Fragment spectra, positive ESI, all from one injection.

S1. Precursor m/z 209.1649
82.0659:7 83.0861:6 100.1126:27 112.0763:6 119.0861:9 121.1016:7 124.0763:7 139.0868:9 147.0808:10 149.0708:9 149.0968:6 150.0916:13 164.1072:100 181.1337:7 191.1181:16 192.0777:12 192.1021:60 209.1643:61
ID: Best ion formula, uncertain: C12H21N2O+. (p = 0.75). tR 2.9 min.
Annotated peaks: 82.0659 = C5H8N+ (loss of C7H13NO) | 83.0861 = C6H11+ (loss of C6H10N2O) | 100.1126 = C6H14N+ (loss of C6H7NO) | 112.0763 = C6H10NO+ (loss of C6H11N) | 119.0861 = C9H11+ (loss of C3H10N2O) | 121.1016 = C9H13+ (loss of C3H8N2O) | 124.0763 = C7H10NO+ (loss of C5H11N) | 139.0868 = C7H11N2O+ (loss of C5H10) | 149.0968 = C10H13O+ (loss of C2H8N2) | 150.0916 = C9H12NO+ (loss of C3H9N) | 164.1072 = C10H14NO+ (loss of C2H7N) | 181.1337 = C10H17N2O+ (loss of C2H4) | 209.1643 = precursor

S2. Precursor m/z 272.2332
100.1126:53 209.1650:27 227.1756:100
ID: Losses from the precursor: C2H7N to 227.1756. Ranked ion formulas (unconfirmed): C14H30N3O2+ 0.82. Top candidate: [M+H]+ of C14H29N3O2. Under C14H30N3O2+: peaks explained: 227.1756 C12H23N2O2+, 209.1650 C12H21N2O+, 100.1126 C6H14N+. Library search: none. tR 3.0 min.

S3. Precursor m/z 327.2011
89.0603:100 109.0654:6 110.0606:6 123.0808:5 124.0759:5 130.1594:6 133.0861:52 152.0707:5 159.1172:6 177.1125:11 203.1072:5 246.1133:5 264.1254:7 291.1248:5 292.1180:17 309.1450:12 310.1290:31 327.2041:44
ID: [M+H]+ of C14H30O8; a weak lead is heptaethylene glycol, OCCOCCOCCOCCOCCOCCOCCO or something close to it. (p = 0.64). tR 3.0 min.
Structure candidates for C14H30O8 [M+H]+, most likely first: 0.13 heptaethylene glycol, OCCOCCOCCOCCOCCOCCOCCO | 0.87 something else
Annotated peaks: 89.0603 = C4H9O2+ | 109.0654 = C7H9O+ | 123.0808 = C8H11O+ | 159.1172 = C12H15+ (loss of C2H16O8) | 177.1125 = C8H17O4+ (loss of C6H14O4) | 327.2041 = precursor

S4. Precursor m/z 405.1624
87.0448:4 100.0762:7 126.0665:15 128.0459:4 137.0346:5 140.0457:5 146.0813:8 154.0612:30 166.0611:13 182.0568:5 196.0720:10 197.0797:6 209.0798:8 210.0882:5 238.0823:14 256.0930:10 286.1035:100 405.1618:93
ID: Small ions: 166.0611 C7H8N3O2+, 154.0612 C6H8N3O2+, 146.0813 C6H12NO3+, 137.0346 C6H5N2O2+, 126.0665 C5H8N3O+, 100.0762 C5H10NO+. Ranked ion formulas (unconfirmed): C15H25N4O9+ 0.13. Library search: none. tR 3.0 min.

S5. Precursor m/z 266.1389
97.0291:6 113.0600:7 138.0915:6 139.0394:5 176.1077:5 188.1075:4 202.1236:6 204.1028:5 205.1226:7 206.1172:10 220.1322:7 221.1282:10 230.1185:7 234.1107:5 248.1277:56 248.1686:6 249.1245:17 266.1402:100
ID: The ion is C14H20NO4+. tR 3.2 min.

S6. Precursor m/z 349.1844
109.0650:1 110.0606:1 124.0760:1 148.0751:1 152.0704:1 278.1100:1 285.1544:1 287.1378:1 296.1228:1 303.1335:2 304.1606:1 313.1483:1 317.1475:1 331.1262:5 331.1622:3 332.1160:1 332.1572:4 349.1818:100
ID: Small ions: 124.0760 C7H10NO+, 110.0606 C6H8NO+, 109.0650 C7H9O+. No confident formula. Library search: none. tR 3.2 min.

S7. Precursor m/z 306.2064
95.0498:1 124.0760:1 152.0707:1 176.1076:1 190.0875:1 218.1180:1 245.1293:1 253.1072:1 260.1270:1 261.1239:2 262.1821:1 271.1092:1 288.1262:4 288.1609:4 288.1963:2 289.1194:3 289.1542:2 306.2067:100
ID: Best ion formula, uncertain: C18H28NO3+. tR 3.3 min.

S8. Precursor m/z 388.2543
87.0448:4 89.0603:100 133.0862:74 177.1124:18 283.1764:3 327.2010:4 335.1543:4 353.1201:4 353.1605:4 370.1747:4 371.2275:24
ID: [M+NH4]+ of C16H34O9, probably Octaethylene glycol, OCCOCCOCCOCCOCCOCCOCCOCCO. Likely class: Organooxygen compounds. (p = 0.89). tR 3.3 min.
Structure candidates for C16H34O9 [M+NH4]+, most likely first: 0.89 Octaethylene glycol, OCCOCCOCCOCCOCCOCCOCCOCCO | 0.11 something else
Annotated peaks: 87.0448 = C4H7O2+ | 89.0603 = C4H9O2+ from *CCOCCO | 177.1124 = C8H17O4+ from *CCOCCOCCOCCO

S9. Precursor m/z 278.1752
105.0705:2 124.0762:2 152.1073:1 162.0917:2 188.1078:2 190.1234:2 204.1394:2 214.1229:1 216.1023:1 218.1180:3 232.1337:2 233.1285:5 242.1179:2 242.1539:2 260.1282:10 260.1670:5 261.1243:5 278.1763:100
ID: The ion is C16H24NO3+. (p = 0.91). tR 3.4 min.
Annotated peaks: 105.0705 = C8H9+ (loss of C8H15NO3) | 124.0762 = C7H10NO+ (loss of C9H14O2) | 152.1073 = C9H14NO+ (loss of C7H10O2) | 162.0917 = C10H12NO+ (loss of C6H12O2) | 188.1078 = C12H14NO+ (loss of C4H10O2) | 190.1234 = C12H16NO+ (loss of C4H8O2) | 204.1394 = C13H18NO+ (loss of C3H6O2) | 214.1229 = C14H16NO+ (loss of C2H8O2) | 216.1023 = C13H14NO2+ (loss of C3H10O) | 218.1180 = C13H16NO2+ (loss of C3H8O) | 232.1337 = C14H18NO2+ (loss of C2H6O) | 242.1539 = C16H20NO+ (loss of 2 H2O) | 278.1763 = precursor

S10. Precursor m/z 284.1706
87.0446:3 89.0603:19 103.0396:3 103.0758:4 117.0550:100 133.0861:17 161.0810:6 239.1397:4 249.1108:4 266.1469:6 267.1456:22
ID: [M+NH4]+ of C11H22O7; best candidate, uncertain: COC(=O)COCCOCCOCCOCCO. (p = 0.67). tR 3.4 min.
Structure candidates for C11H22O7 [M+NH4]+, most likely first: 0.67 COC(=O)COCCOCCOCCOCCO | 0.33 something else
Annotated peaks: 89.0603 = C4H9O2+ (loss of C7H17NO5) | 117.0550 = C5H9O3+ (loss of C6H17NO4) | 267.1456 = C11H23O7+ (loss of NH3)

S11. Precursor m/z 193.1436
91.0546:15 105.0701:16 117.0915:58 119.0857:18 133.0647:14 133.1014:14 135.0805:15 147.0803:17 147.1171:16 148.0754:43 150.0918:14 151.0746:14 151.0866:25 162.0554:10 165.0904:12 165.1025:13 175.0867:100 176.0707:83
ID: The ion is C9H21O4+. This scan alone may not settle the call. tR 3.4 min.

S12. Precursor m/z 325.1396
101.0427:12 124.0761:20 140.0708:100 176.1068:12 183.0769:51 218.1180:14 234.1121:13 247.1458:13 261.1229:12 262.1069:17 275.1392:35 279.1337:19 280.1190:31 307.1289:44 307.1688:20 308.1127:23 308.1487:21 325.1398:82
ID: Ion C15H21N2O6+, likely [M+H]+ of C15H20N2O6; structure open. (p = 0.81). tR 3.4 min.
Annotated peaks: 124.0761 = C7H10NO+ | 140.0708 = C7H10NO2+ (loss of C8H11NO4) | 176.1068 = C11H14NO+ (loss of C4H7NO5) | 183.0769 = C8H11N2O3+ (loss of C7H10O3) | 218.1180 = C13H16NO2+ (loss of C2H5NO4) | 247.1458 = C14H19N2O2+ (loss of CH2O4) | 280.1190 = C14H18NO5+ (loss of CH3NO) | 307.1289 = C15H19N2O5+ (loss of H2O) | 325.1398 = precursor

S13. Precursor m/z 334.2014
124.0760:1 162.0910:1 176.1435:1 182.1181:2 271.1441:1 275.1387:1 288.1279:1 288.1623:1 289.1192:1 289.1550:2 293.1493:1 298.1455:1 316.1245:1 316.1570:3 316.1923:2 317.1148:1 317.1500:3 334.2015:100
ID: Best ion formula, uncertain: C19H28NO4+. tR 3.4 min.

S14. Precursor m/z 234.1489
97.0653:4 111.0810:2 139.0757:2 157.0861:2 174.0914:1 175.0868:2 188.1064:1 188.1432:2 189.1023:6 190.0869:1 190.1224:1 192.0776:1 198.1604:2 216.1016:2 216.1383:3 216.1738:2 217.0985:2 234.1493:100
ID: Best ion formula, uncertain: C14H20NO2+. tR 3.5 min.

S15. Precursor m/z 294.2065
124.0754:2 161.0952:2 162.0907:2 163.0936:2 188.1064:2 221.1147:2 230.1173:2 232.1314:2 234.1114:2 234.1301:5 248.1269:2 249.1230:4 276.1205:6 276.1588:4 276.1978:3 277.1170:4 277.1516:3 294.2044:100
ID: Losses from the precursor: H2O to 276.1978. No confident formula. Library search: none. tR 3.5 min.

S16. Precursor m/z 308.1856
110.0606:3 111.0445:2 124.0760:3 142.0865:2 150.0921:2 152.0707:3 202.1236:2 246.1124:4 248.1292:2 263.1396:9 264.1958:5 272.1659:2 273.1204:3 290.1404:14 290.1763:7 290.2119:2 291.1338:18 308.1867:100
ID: The ion is C17H26NO4+. This scan alone may not settle the call. (p = 0.94). tR 3.5 min.
Annotated peaks: 110.0606 = C6H8NO+ (loss of C11H18O3) | 111.0445 = C6H7O2+ (loss of C11H19NO2) | 124.0760 = C7H10NO+ (loss of C10H16O3) | 142.0865 = C7H12NO2+ (loss of C10H14O2) | 150.0921 = C9H12NO+ (loss of C8H14O3) | 152.0707 = C8H10NO2+ (loss of C9H16O2) | 202.1236 = C13H16NO+ (loss of C4H10O3) | 246.1124 = C14H16NO3+ (loss of C3H10O) | 248.1292 = C14H18NO3+ (loss of C3H8O) | 264.1958 = C16H26NO2+ (loss of CO2) | 272.1659 = C17H22NO2+ (loss of 2 H2O) | 290.1763 = C17H24NO3+ (loss of H2O) | 308.1867 = precursor

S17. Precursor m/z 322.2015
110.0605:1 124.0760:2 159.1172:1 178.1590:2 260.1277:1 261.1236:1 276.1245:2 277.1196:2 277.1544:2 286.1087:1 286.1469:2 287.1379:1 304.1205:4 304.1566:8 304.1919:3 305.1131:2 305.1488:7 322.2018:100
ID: Best ion formula, uncertain: C18H28NO4+. tR 3.5 min.

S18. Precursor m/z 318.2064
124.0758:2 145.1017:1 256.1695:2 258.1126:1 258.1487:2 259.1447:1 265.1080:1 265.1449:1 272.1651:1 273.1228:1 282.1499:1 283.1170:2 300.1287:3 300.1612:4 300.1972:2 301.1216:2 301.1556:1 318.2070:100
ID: Best ion formula, uncertain: C19H28NO3+. (p = 0.83). tR 3.5 min.
Annotated peaks: 124.0758 = C7H10NO+ (loss of C12H18O2) | 256.1695 = C17H22NO+ (loss of C2H6O2) | 258.1487 = C16H20NO2+ (loss of C3H8O) | 272.1651 = C17H22NO2+ (loss of C2H6O) | 300.1972 = C19H26NO2+ (loss of H2O) | 318.2070 = precursor

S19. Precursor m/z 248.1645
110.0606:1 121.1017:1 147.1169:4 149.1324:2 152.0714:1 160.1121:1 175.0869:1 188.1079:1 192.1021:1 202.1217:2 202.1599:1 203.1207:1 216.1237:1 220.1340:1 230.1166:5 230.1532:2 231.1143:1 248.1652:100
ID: The ion is C15H22NO2+. (p = 0.97). tR 3.5 min.
Annotated peaks: 110.0606 = C6H8NO+ (loss of C9H14O) | 121.1017 = C9H13+ (loss of C6H9NO2) | 147.1169 = C11H15+ (loss of C4H7NO2) | 149.1324 = C11H17+ (loss of C4H5NO2) | 152.0714 = C8H10NO2+ (loss of C7H12) | 160.1121 = C11H14N+ (loss of C4H8O2) | 188.1079 = C12H14NO+ (loss of C3H8O) | 192.1021 = C11H14NO2+ (loss of C4H8) | 202.1599 = C14H20N+ (loss of CH2O2) | 220.1340 = C13H18NO2+ (loss of C2H4) | 248.1652 = precursor

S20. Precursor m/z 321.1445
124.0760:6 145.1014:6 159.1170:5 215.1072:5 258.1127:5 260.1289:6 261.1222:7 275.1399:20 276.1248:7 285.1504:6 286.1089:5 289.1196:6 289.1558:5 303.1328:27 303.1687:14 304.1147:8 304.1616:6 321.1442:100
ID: The ion is C16H21N2O5+. (p = 0.98). tR 3.6 min.
Annotated peaks: 124.0760 = C7H10NO+ (loss of C9H11NO4) | 159.1170 = C12H15+ (loss of C4H6N2O5) | 215.1072 = C14H15O2+ (loss of C2H6N2O3) | 258.1127 = C15H16NO3+ (loss of CH5NO2) | 260.1289 = C15H18NO3+ (loss of CH3NO2) | 275.1399 = C15H19N2O3+ (loss of CH2O2) | 276.1248 = C15H18NO4+ (loss of CH3NO) | 286.1089 = C16H16NO4+ (loss of H2O + NH3) | 289.1196 = C15H17N2O4+ (loss of CH4O) | 321.1442 = precursor

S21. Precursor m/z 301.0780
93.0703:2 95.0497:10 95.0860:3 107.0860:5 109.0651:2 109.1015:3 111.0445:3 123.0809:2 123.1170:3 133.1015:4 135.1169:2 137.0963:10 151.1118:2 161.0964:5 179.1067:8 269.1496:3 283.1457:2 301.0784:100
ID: Small ions: 137.0963 C9H13O+, 123.0809 C8H11O+, 111.0445 C6H7O2+, 109.0651 C7H9O+, 107.0860 C8H11+, 95.0860 C7H11+, 95.0497 C6H7O+, 93.0703 C7H9+. No confident formula. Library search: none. tR 3.6 min.

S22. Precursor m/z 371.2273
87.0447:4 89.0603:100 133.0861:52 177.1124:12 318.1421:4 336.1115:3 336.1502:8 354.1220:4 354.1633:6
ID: [M+H]+ of C16H34O9, probably Octaethylene glycol, OCCOCCOCCOCCOCCOCCOCCOCCO. Likely class: Organooxygen compounds. (p = 0.88). tR 3.6 min.
Structure candidates for C16H34O9 [M+H]+, most likely first: 0.88 Octaethylene glycol, OCCOCCOCCOCCOCCOCCOCCOCCO | 0.12 something else
Annotated peaks: 87.0447 = C4H7O2+ | 89.0603 = C4H9O2+ from *CCOCCO | 177.1124 = C8H17O4+ from *CCOCCOCCOCCO

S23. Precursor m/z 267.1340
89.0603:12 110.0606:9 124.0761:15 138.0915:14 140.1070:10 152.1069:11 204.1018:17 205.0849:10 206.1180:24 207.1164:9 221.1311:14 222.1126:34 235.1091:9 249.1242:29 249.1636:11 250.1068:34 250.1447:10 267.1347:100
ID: The ion is C13H19N2O4+. (p = 0.99). tR 3.6 min.
Annotated peaks: 89.0603 = C4H9O2+ (loss of C9H10N2O2) | 110.0606 = C6H8NO+ (loss of C7H11NO3) | 124.0761 = C7H10NO+ (loss of C6H9NO3) | 138.0915 = C8H12NO+ (loss of C5H7NO3) | 140.1070 = C8H14NO+ (loss of C5H5NO3) | 152.1069 = C9H14NO+ (loss of C4H5NO3) | 204.1018 = C12H14NO2+ (loss of CH5NO2) | 206.1180 = C12H16NO2+ (loss of CH3NO2) | 222.1126 = C12H16NO3+ (loss of CH3NO) | 235.1091 = C12H15N2O3+ (loss of CH4O) | 249.1242 = C13H17N2O3+ (loss of H2O) | 267.1347 = precursor

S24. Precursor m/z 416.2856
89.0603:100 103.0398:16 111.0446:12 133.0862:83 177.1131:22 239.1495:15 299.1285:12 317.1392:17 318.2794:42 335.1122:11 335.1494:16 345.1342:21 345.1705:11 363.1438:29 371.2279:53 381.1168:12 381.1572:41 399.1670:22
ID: Ion C18H42NO9+, likely [M+NH4]+ of C18H38O9; structure open. (p = 0.88). tR 3.6 min.
Annotated peaks: 89.0603 = C4H9O2+ | 103.0398 = C4H7O3+ | 111.0446 = C6H7O2+ | 177.1131 = C8H17O4+ | 239.1495 = C10H23O6+ (loss of C8H19NO3) | 371.2279 = C16H35O9+ (loss of C2H7N)

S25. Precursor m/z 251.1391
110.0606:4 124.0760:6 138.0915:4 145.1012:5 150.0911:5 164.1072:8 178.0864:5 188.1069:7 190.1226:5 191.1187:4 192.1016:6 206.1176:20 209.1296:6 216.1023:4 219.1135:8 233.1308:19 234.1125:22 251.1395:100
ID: Ion C13H19N2O3+, likely [M+H]+ of C13H18N2O3; structure open. (p = 0.71). tR 3.6 min.
Annotated peaks: 110.0606 = C6H8NO+ (loss of C7H11NO2) | 124.0760 = C7H10NO+ (loss of C6H9NO2) | 138.0915 = C8H12NO+ (loss of C5H7NO2) | 150.0911 = C9H12NO+ (loss of C4H7NO2) | 164.1072 = C10H14NO+ (loss of C3H5NO2) | 178.0864 = C10H12NO2+ (loss of C3H7NO) | 188.1069 = C12H14NO+ (loss of CH5NO2) | 190.1226 = C12H16NO+ (loss of CH3NO2) | 191.1187 = C11H15N2O+ (loss of C2H4O2) | 192.1016 = C11H14NO2+ (loss of C2H5NO) | 206.1176 = C12H16NO2+ (loss of CH3NO) | 209.1296 = C11H17N2O2+ (loss of C2H2O) | 216.1023 = C13H14NO2+ (loss of H2O + NH3) | 219.1135 = C12H15N2O2+ (loss of CH4O) | 234.1125 = C13H16NO3+ (loss of NH3) | 251.1395 = precursor

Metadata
Source given for the study: environmental samples
Instrument: Q Exactive
Material: seawater dissolved organic matter
Setting: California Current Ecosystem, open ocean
Extract: solid-phase extraction, PPL cartridge
Study: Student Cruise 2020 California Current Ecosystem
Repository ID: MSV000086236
